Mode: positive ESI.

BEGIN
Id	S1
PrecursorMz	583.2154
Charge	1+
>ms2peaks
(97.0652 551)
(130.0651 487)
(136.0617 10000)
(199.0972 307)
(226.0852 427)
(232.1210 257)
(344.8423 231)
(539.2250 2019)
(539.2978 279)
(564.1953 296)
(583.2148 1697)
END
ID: Ion formula probably C31H35O11+. A better scan would help confirm this. Some main peaks are unassigned, so the spectrum may be mixed. RT 279 s.

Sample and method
Species: Brassica oleracea
Instrument: Orbitrap Fusion
Study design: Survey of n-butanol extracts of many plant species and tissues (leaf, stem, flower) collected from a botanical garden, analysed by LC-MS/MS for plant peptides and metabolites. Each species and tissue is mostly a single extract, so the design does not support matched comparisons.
Material: leaf
Setting: botanical garden, adult live plants
Project: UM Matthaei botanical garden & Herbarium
